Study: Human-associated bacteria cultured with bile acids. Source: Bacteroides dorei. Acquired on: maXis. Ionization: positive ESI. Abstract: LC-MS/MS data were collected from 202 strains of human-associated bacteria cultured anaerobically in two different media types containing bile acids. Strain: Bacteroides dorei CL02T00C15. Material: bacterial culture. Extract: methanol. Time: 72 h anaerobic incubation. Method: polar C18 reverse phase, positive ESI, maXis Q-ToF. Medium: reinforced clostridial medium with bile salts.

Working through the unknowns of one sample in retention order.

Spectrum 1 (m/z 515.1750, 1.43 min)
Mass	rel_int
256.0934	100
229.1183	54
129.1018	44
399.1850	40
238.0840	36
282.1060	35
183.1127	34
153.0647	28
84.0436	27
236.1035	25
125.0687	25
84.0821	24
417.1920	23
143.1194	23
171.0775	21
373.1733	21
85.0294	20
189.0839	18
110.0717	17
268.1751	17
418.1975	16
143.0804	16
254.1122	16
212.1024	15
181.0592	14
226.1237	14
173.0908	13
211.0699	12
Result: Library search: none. No formula scored well. Small ions: 84.0436 C4H6NO+.

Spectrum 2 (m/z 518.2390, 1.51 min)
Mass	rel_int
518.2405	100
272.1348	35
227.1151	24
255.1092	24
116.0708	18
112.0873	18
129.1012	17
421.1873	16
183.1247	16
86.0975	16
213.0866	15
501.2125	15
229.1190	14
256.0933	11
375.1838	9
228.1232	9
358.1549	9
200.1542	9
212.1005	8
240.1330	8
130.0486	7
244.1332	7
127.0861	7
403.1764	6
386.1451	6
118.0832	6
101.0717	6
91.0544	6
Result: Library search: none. Candidate ion formulas, none certain: C28H32N5O5+ (87% of fragment height). Neutral losses: NH3 to 501.2125. Small ions: 116.0708 C5H10NO2+, 101.0717 C4H9N2O+, 91.0544 C7H7+.

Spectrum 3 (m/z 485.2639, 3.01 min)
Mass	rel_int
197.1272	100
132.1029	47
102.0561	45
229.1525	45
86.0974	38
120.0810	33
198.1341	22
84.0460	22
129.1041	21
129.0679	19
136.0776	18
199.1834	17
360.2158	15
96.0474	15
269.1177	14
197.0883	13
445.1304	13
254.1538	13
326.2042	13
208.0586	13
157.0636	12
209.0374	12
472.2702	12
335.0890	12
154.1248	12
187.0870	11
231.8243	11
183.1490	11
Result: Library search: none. No formula scored well. Small ions: 132.1029 C6H14NO2+, 120.0810 C8H10N+.

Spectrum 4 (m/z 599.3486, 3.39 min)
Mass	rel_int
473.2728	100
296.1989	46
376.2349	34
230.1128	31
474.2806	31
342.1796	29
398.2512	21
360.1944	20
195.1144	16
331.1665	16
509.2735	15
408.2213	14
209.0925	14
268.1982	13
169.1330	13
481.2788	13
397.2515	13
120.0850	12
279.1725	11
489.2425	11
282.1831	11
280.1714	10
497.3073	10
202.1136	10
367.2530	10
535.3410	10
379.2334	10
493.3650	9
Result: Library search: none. No formula scored well.
